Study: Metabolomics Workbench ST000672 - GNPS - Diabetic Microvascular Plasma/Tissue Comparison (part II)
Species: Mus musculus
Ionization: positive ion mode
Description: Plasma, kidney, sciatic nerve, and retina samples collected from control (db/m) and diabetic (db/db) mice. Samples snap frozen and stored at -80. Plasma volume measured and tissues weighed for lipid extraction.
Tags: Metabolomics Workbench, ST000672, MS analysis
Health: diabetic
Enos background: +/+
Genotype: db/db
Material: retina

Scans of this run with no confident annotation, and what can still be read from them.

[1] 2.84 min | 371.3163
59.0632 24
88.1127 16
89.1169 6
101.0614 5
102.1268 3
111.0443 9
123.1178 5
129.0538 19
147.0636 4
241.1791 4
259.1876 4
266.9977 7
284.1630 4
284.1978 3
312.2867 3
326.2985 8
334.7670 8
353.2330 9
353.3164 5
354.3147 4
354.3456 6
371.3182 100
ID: Reads as siloxane background ion. A better scan would help confirm this.

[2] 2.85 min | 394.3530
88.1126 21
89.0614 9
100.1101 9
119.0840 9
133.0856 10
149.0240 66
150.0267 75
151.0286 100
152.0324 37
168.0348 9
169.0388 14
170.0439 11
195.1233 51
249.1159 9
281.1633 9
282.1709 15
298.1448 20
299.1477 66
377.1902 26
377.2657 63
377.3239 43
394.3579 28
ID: Best ion formula, uncertain: C21H48NO5+. The call may need more than this one scan.

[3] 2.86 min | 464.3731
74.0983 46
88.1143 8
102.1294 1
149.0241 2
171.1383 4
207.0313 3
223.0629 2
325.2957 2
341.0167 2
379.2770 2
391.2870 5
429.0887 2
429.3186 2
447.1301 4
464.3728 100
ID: Best ion formula, uncertain: C28H50NO4+. A better scan would help confirm this.

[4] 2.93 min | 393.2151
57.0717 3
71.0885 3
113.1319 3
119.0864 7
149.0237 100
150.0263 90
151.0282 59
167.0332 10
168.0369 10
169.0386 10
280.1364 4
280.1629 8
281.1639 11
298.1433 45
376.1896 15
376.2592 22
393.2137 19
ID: Ranked ion formulas (unconfirmed): C16H33N4O5S+ (79% of fragment height). Losses from the precursor: NH3 to 376.1896. Fragments with one fitting formula: 119.0864 C9H11+.

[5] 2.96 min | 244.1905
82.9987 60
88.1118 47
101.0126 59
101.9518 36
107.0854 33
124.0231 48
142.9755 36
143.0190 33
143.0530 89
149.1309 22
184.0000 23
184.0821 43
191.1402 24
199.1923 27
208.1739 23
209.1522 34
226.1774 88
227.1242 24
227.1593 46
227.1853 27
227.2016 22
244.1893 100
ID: The ion is C13H26NO3+. Some main peaks are unassigned, so the spectrum may be mixed.

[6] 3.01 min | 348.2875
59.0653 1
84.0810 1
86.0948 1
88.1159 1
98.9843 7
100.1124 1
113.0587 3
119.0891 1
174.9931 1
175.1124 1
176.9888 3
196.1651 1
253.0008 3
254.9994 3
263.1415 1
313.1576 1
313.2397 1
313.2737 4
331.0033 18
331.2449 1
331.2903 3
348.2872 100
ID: The ion is C20H39NNaO2+. This ion alone may not settle the call.

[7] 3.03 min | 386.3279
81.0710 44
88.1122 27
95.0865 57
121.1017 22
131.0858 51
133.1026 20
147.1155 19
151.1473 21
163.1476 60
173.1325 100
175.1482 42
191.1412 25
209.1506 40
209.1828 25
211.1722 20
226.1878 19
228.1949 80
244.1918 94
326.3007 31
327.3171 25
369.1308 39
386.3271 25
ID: Best ion formula, uncertain: C22H44NO4+. A better scan would help confirm this.

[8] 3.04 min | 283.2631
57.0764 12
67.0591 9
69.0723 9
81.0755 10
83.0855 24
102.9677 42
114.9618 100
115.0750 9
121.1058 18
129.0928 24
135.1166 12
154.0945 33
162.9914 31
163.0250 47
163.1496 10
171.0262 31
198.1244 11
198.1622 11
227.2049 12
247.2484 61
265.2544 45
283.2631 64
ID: Fragment formulas: 265.2544 C18H33O+, 135.1166 C10H15+, 83.0855 C6H11+. The ion is C18H35O2+.

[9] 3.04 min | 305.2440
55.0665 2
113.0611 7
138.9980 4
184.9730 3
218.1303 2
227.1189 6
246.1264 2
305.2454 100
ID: The ion is C18H34NaO2+. This ion alone may not settle the call.

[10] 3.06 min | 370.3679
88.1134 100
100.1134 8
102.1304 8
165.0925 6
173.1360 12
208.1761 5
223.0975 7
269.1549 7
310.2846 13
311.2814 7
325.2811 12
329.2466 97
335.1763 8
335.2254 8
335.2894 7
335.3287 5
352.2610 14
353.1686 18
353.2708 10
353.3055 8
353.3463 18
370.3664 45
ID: The ion is C23H48NO2+. A better scan would help confirm this.

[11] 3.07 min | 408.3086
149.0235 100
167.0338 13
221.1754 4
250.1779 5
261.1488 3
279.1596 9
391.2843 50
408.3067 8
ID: Likely formula C24H38O4 ([M+NH4]+, ion C24H42NO4+). Class: Benzene and substituted derivatives.
Possible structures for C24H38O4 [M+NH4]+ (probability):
  Bis(2-ethylhexyl) terephthalate, CCCCC(CC)COC(=O)c1ccc(C(=O)OCC(CC)CCCC)cc1 (30%)
  bis(2-ethylhexyl) benzene-1,3-dicarboxylate, CCCCC(CC)COC(=O)c1cccc(C(=O)OCC(CC)CCCC)c1 (9%)
  dioctyl benzene-1,4-dicarboxylate, CCCCCCCCOC(=O)c1ccc(C(=O)OCCCCCCCC)cc1 (6%)
  bis(6-methylheptyl) benzene-1,3-dicarboxylate, CC(C)CCCCCOC(=O)c1cccc(C(=O)OCCCCCC(C)C)c1 (4%)
  dioctyl benzene-1,3-dicarboxylate, CCCCCCCCOC(=O)c1cccc(C(=O)OCCCCCCCC)c1 (4%)
  not listed (47%)

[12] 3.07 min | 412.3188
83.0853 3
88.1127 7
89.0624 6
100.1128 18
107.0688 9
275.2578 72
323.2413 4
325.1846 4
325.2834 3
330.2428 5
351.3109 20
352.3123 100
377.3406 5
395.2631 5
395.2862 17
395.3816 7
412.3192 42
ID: Fragments with one fitting formula: 100.1128 C6H14N+, 88.1127 C5H14N+.

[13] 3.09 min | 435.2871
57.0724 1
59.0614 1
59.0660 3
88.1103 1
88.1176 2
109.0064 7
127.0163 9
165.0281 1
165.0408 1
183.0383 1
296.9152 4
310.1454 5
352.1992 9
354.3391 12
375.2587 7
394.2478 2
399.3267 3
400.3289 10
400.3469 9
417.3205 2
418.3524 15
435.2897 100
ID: Best ion formula, uncertain: C22H44O6P+. This ion alone may not settle the call.

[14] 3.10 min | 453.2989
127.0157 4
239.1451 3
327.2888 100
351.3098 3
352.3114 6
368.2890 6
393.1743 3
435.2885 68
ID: Fragment formulas: 435.2885 C22H44O6P+, 327.2888 C20H39O3+. Likely formula C22H45O7P ([M+H]+, ion C22H46O7P+).
Possible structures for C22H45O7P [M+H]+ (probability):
  CCCCCCCCCCCCCCCCC(=O)OCC(O)COP(=O)(OC)OC (in silico) (15%)
  not listed (85%)

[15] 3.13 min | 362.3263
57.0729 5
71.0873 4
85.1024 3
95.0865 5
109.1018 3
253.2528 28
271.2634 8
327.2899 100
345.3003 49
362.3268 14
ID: Fragments: 345.3003 C20H41O4+, 327.2899 C20H39O3+, 271.2634 C17H35O2+, 253.2528 C17H33O+, 95.0865 C7H11+. Probably MG 17:0, C20H40O4, as [M+NH4]+.

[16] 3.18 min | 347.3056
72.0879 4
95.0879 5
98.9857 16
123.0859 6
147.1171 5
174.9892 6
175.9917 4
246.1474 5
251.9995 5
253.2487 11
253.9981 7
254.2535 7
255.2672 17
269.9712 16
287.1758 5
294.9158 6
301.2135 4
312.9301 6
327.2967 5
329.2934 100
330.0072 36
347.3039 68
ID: Assigned ions: 329.2934 C22H37N2+, 255.2672 C17H35O+, 147.1171 C11H15+. Best ion formula, uncertain: C22H39N2O+.

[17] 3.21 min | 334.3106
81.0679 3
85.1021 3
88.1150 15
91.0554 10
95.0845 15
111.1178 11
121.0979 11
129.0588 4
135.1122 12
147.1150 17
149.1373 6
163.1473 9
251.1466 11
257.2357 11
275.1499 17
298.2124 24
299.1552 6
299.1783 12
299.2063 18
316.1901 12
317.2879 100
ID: Fragments with one fitting formula: 111.1178 C8H15+, 91.0554 C7H7+.

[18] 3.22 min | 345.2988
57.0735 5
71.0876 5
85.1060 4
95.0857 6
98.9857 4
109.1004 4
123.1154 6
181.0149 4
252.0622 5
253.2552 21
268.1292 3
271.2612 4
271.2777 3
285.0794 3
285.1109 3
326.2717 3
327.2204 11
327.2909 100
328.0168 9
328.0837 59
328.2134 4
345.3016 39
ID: Tentatively the lipid MG 17:0 (C20H40O4, [M+H]+). A better scan would help confirm this.

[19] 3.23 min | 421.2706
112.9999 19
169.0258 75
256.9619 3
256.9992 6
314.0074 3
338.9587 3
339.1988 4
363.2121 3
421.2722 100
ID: Ranked ion formulas (unconfirmed): C21H42O6P+ (41% of fragment height).

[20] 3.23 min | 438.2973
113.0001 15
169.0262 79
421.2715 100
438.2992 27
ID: Ranked ion formulas (unconfirmed): C21H45NO6P+ (92% of fragment height). Losses from the precursor: NH3 to 421.2715.

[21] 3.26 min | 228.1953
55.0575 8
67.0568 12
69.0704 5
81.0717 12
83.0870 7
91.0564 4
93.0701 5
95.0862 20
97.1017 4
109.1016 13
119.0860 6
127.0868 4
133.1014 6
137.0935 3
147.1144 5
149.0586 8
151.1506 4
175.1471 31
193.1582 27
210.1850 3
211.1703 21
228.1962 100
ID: Main product ions: 211.1703 C13H23O2+, 193.1582 C13H21O+, 95.0862 C7H11+. The ion is C13H26NO2+.

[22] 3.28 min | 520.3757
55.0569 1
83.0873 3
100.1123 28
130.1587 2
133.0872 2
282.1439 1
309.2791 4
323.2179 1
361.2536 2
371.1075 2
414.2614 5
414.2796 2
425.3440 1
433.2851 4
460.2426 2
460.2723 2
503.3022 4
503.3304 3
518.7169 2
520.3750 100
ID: Fragments with one fitting formula: 130.1587 C8H20N+, 100.1123 C6H14N+.
